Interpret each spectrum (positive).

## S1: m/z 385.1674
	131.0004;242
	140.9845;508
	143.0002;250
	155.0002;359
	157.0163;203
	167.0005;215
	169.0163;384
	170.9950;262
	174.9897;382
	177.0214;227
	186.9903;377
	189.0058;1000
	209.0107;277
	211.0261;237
Probably not a sample metabolite as such: nickel adduct ion, NiC14H35N2O4S+. RT = 7.8 min

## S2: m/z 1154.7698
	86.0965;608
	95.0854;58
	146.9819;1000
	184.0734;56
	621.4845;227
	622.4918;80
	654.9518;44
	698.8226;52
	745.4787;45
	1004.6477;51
Low-mass fragments fit 95.0854 C7H11+, 86.0965 C5H12N+. No formula scored well. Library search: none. RT = 7.8 min

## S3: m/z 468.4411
	57.0704;47 C4H9+
	62.0605;206 C2H8NO+
	81.0700;42 C6H9+
	84.0809;46 C5H10N+
	85.0649;90 C5H9O+
	102.0914;258 C5H12NO+
	123.1167;53 C9H15+
	311.2939;585 C20H39O2+
	312.2971;52
	328.3206;105 C20H42NO2+
	368.3526;802 C23H46NO2+
	369.3563;101
	468.4413;1000 C29H58NO3+ precursor
[M+H]+ of C29H57NO3; probably CCCCCCCCCCCCCCCCCC(=O)OCCN1C(C)(C)CC(O)CC1(C)C or a near isomer. RT = 7.8 min.
Chance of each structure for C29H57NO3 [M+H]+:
72% CCCCCCCCCCCCCCCCCC(=O)OCCN1C(C)(C)CC(O)CC1(C)C
28% something else
